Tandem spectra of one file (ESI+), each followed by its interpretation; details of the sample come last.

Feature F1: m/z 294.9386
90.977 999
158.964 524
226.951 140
Reads as inorganic or metal-containing ion. RT = 0.9 min

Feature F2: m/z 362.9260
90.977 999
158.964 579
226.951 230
Reads as inorganic or metal-containing ion. RT = 0.9 min

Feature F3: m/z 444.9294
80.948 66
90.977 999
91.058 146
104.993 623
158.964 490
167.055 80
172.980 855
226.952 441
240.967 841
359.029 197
Reads as inorganic or metal-containing ion. RT = 0.9 min

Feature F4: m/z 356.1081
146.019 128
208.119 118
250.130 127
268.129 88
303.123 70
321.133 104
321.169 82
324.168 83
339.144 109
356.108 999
Reads as metal adduct ion. RT = 1.0 min

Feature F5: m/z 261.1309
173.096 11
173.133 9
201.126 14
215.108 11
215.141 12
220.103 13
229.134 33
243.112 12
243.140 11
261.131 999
By mass alone: 173.133 C13H17+. RT = 1.0 min

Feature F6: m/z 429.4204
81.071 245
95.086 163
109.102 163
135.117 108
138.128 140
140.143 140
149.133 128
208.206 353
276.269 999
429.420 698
Tentatively CC(C)=CCNCCCCN(CC=C(C)C)CC1C(C)=CCC2C(C)(C)CCCC12C or a related isomer (C29H52N2, [M+H]+). RT = 1.0 min.
Structure candidates for C29H52N2 [M+H]+, most likely first: CC(C)=CCNCCCCN(CC=C(C)C)CC1C(C)=CCC2C(C)(C)CCCC12C: 19% | CC(C)=CCCC(C)=CCCC(C)=CCNCCCCNCC=C(C)CCC=C(C)C (in silico): 10% | none of these: 71%
Peaks: 429.420 C29H53N2+ precursor | 276.269 C19H34N+ | 208.206 C14H26N+ | 149.133 C11H17+ | 140.143 C9H18N+ | 138.128 C9H16N+ | 135.117 C10H15+ | 109.102 C8H13+ | 95.086 C7H11+ | 81.071 C6H9+

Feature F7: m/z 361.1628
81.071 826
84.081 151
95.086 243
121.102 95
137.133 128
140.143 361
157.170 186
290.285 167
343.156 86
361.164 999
By mass alone: 157.170 C9H21N2+, 140.143 C9H18N+, 137.133 C10H17+, 95.086 C7H11+, 84.081 C5H10N+, 81.071 C6H9+. Candidate ion formulas, none certain: C16H21N6O4+ 0.08. RT = 1.0 min

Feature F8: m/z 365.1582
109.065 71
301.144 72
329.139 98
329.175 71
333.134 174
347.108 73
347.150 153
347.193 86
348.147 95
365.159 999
Ion formula probably C19H25O7+. This scan alone may not settle the call. RT = 1.0 min.
Peaks: 365.159 C19H25O7+ precursor | 347.150 C19H23O6+ | 333.134 C18H21O6+ | 329.139 C19H21O5+ | 301.144 C18H21O4+ | 109.065 C7H9O+

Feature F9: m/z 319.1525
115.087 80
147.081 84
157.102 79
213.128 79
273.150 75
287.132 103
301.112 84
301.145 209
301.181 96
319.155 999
Ion formula probably C18H23O5+. Possibly formed in the source. RT = 1.0 min.
Peaks: 319.155 C18H23O5+ precursor | 301.145 C18H21O4+ | 273.150 C17H21O3+ | 213.128 C15H17O+ | 157.102 C12H13+ | 147.081 C10H11O+

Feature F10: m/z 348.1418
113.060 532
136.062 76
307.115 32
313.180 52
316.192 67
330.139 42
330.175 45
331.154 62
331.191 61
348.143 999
Likely formula C16H23NO6 ([M+Na]+, ion C16H23NNaO6+). RT = 1.1 min.
Peaks: 348.143 C16H23NNaO6+ precursor | 307.115 C14H20NaO6+ | 113.060 C6H9O2+

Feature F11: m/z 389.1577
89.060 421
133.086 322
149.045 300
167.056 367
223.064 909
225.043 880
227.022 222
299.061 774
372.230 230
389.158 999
Ion formula probably C19H26NaO7+. This scan alone may not settle the call. RT = 1.1 min

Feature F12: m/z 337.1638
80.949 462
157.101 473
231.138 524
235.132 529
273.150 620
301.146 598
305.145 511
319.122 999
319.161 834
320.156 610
The ion is C18H25O6+. This scan alone may not settle the call. RT = 1.1 min.
Peaks: 273.150 C17H21O3+ | 231.138 C15H19O2+ | 157.101 C12H13+

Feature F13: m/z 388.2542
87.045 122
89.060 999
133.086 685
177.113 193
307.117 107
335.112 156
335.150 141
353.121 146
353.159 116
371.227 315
[M+NH4]+ of C16H34O9; probably Octaethylene glycol, OCCOCCOCCOCCOCCOCCOCCOCCO or a near isomer. Likely class: Organooxygen compounds. RT = 1.1 min.
Structure candidates for C16H34O9 [M+NH4]+, most likely first: Octaethylene glycol, OCCOCCOCCOCCOCCOCCOCCOCCO: 29% | none of these: 71%
Peaks: 177.113 C8H17O4+ | 133.086 C6H13O3+ | 89.060 C4H9O2+ | 87.045 C4H7O2+

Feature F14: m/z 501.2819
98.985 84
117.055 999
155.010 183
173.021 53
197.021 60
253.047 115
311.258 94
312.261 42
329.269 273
Tentatively the lipid LPG 16:0;O (C22H45O10P, [M+H]+). RT = 1.1 min.
Peaks: 329.269 C19H37O4+ | 311.258 C19H35O3+ | 253.047 C8H14O7P+ | 197.021 C5H10O6P+ | 173.021 C3H10O6P+ | 155.010 C3H8O5P+ | 117.055 C5H9O3+ | 98.985 H4O4P+

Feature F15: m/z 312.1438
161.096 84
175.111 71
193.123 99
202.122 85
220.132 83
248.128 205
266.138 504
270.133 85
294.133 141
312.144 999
Likely formula C15H21NO6 ([M+H]+, ion C15H22NO6+). RT = 3.1 min

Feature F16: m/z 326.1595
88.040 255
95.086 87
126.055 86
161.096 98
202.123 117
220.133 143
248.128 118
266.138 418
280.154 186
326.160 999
Likely formula C16H23NO6 ([M+H]+, ion C16H24NO6+). RT = 4.1 min.
Peaks: 326.160 C16H24NO6+ precursor | 248.128 C14H18NO3+ | 220.133 C13H18NO2+ | 202.123 C13H16NO+ | 161.096 C11H13O+ | 126.055 C6H8NO2+ | 95.086 C7H11+ | 88.040 C3H6NO2+

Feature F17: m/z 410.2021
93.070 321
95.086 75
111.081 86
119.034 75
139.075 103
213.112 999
Candidate ion formulas, none certain: C17H32NO10+ 0.90. The first would be C17H28O10 as [M+NH4]+. Under C17H32NO10+: fragment formulas: 213.112 C11H17O4+, 139.075 C8H11O2+, 119.034 C4H7O4+, 111.081 C7H11O+, 95.086 C7H11+, 93.070 C7H9+. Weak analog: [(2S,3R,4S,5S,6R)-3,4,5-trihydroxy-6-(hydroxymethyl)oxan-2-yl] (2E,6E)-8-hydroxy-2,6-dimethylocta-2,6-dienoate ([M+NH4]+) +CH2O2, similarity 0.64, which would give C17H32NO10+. RT = 4.2 min

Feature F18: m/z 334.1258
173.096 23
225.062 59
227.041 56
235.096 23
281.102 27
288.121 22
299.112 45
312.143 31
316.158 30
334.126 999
Tentatively Domoic acid, CC(=CC=CC(C)C(=O)O)C1CNC(C(=O)O)C1CC(=O)O or a related isomer (C15H21NO6, [M+Na]+). RT = 4.4 min

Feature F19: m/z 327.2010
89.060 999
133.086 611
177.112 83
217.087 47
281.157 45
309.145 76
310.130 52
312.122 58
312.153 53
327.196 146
Tentatively heptaethylene glycol, OCCOCCOCCOCCOCCOCCOCCO or a related isomer (C14H30O8, [M+H]+). RT = 4.4 min.
Structure candidates for C14H30O8 [M+H]+, most likely first: heptaethylene glycol, OCCOCCOCCOCCOCCOCCOCCO: 13% | none of these: 87%
Peaks: 177.112 C8H17O4+ | 133.086 C6H13O3+ | 89.060 C4H9O2+

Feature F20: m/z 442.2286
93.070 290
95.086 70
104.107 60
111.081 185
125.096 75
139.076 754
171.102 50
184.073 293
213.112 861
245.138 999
Likely formula C18H32O11 ([M+NH4]+, ion C18H36NO11+). RT = 4.5 min.
Peaks: 245.138 C12H21O5+ | 213.112 C11H17O4+ | 184.073 C9H12O4+• | 171.102 C9H15O3+ | 139.076 C8H11O2+ | 125.096 C8H13O+ | 111.081 C7H11O+ | 95.086 C7H11+ | 93.070 C7H9+

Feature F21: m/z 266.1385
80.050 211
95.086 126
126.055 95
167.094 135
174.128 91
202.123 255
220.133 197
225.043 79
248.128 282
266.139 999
The ion is C14H20NO4+. Possibly formed in the source. RT = 4.7 min.
Peaks: 266.139 C14H20NO4+ precursor | 220.133 C13H18NO2+ | 202.123 C13H16NO+ | 174.128 C12H16N+ | 167.094 C9H13NO2+• | 126.055 C6H8NO2+ | 95.086 C7H11+ | 80.050 C5H6N+

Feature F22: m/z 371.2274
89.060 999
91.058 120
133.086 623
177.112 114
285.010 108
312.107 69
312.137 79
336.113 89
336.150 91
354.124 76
Ion formula probably C16H35O9+. This ion alone may not settle the call. RT = 4.8 min.
Peaks: 177.112 C8H17O4+ | 133.086 C6H13O3+ | 89.060 C4H9O2+

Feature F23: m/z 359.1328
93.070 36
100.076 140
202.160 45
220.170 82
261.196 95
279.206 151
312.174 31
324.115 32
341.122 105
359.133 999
By mass alone: 100.076 C5H10NO+, 93.070 C7H9+. RT = 5.2 min

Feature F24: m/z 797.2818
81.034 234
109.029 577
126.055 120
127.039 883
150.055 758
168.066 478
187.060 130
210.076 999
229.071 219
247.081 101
Ion formula probably C32H49N2O21+. RT = 5.4 min.
Peaks: 229.071 C10H13O6+ | 210.076 C10H12NO4+ | 187.060 C8H11O5+ | 168.066 C8H10NO3+ | 150.055 C8H8NO2+ | 127.039 C6H7O3+ | 126.055 C6H8NO2+ | 109.029 C6H5O2+ | 81.034 C5H5O+

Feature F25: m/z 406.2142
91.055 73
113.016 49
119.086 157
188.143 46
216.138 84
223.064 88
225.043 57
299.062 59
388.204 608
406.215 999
Likely formula C23H32ClNO3 ([M+H]+, ion C23H33ClNO3+). RT = 6.3 min.
Structure candidates for C23H32ClNO3 [M+H]+, most likely first: halichlorine, CC1C=CC(O)C=C(Cl)CCOC(=O)C2=CCC3CCCC4(CCCC14)N3C2: 18% | none of these: 82%
Peaks: 406.215 C23H33ClNO3+ precursor | 388.204 C23H31ClNO2+ | 216.138 C14H18NO+ | 188.143 C13H18N+ | 119.086 C9H11+ | 113.016 C6H6Cl+ | 91.055 C7H7+

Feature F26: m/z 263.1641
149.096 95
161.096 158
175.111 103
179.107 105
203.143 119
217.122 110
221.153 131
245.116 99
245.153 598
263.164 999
The ion is C16H23O3+. RT = 7.4 min.
Peaks: 263.164 C16H23O3+ precursor | 217.122 C14H17O2+ | 203.143 C14H19O+ | 179.107 C11H15O2+ | 161.096 C11H13O+ | 149.096 C10H13O+

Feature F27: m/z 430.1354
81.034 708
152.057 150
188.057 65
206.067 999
By mass alone: 81.034 C5H5O+. Candidate ion formulas, none certain: C19H28NO6S2+ 0.20. RT = 8.3 min

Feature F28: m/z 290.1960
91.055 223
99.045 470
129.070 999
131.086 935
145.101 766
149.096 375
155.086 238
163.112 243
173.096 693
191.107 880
Ion formula probably C14H28NO5+. This ion alone may not settle the call. RT = 8.3 min.
Peaks: 191.107 C12H15O2+ | 173.096 C12H13O+ | 163.112 C11H15O+ | 155.086 C12H11+ | 149.096 C10H13O+ | 145.101 C11H13+ | 131.086 C10H11+ | 129.070 C10H9+ | 99.045 C5H7O2+ | 91.055 C7H7+

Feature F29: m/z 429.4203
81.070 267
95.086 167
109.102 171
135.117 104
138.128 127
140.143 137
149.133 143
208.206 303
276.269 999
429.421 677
Tentatively CC(C)=CCNCCCCN(CC=C(C)C)CC1C(C)=CCC2C(C)(C)CCCC12C or a related isomer (C29H52N2, [M+H]+). RT = 9.7 min.
Structure candidates for C29H52N2 [M+H]+, most likely first: CC(C)=CCNCCCCN(CC=C(C)C)CC1C(C)=CCC2C(C)(C)CCCC12C: 19% | CC(C)=CCCC(C)=CCCC(C)=CCNCCCCNCC=C(C)CCC=C(C)C (in silico): 10% | none of these: 71%
Peaks: 429.421 C29H53N2+ precursor | 276.269 C19H34N+ | 208.206 C14H26N+ | 149.133 C11H17+ | 140.143 C9H18N+ | 138.128 C9H16N+ | 135.117 C10H15+ | 109.102 C8H13+ | 95.086 C7H11+ | 81.070 C6H9+

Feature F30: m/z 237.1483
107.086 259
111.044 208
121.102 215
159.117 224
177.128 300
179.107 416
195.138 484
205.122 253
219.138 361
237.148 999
Likely formula C14H20O3 ([M+H]+, ion C14H21O3+). RT = 10.0 min.
Peaks: 237.148 C14H21O3+ precursor | 219.138 C14H19O2+ | 205.122 C13H17O2+ | 195.138 C12H19O2+ | 179.107 C11H15O2+ | 177.128 C12H17O+ | 159.117 C12H15+ | 111.044 C6H7O2+ | 107.086 C8H11+

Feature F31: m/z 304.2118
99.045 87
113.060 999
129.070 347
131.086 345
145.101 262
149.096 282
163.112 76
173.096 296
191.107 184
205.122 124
Ion formula probably C15H30NO5+. The call may need more than this one scan. RT = 10.1 min.
Peaks: 205.122 C13H17O2+ | 191.107 C12H15O2+ | 173.096 C12H13O+ | 163.112 C11H15O+ | 149.096 C10H13O+ | 145.101 C11H13+ | 131.086 C10H11+ | 129.070 C10H9+ | 113.060 C6H9O2+ | 99.045 C5H7O2+

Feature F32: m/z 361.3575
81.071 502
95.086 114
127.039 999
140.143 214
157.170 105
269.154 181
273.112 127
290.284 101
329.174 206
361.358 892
Likely formula C24H44N2 ([M+H]+, ion C24H45N2+). RT = 10.3 min

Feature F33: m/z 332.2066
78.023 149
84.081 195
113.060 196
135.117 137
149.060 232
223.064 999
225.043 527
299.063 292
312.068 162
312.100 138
Reads as siloxane background ion. RT = 10.3 min

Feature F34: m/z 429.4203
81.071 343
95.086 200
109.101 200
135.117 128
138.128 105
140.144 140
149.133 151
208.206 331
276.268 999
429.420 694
Tentatively CC(C)=CCNCCCCN(CC=C(C)C)CC1C(C)=CCC2C(C)(C)CCCC12C or a related isomer (C29H52N2, [M+H]+). RT = 10.4 min.
Structure candidates for C29H52N2 [M+H]+, most likely first: CC(C)=CCNCCCCN(CC=C(C)C)CC1C(C)=CCC2C(C)(C)CCCC12C: 19% | CC(C)=CCCC(C)=CCCC(C)=CCNCCCCNCC=C(C)CCC=C(C)C (in silico): 10% | none of these: 71%
Peaks: 429.420 C29H53N2+ precursor | 276.268 C19H34N+ | 208.206 C14H26N+ | 149.133 C11H17+ | 140.144 C9H18N+ | 138.128 C9H16N+ | 135.117 C10H15+ | 109.101 C8H13+ | 95.086 C7H11+ | 81.071 C6H9+

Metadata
Source given for the study: environmental samples
MS platform: Q Exactive
Preparation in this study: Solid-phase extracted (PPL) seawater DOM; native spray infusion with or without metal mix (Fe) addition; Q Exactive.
Study design: Surface seawater dissolved organic matter extracts from the California Current Ecosystem were analysed by native electrospray mass spectrometry. Extracts were measured with and without addition of a metal mix to study metal-binding functional metabolomics.
Setting: California Current Ecosystem surface seawater
Treatment: no metal added
Method: native electrospray, Q Exactive
Material: surface seawater DOM (PPL extract)
Study: CCE 2017 Functional Metabolomics II (Native Spray - Metal Addition)
Keywords: DOM, Native ESI, Functional Metabolomics
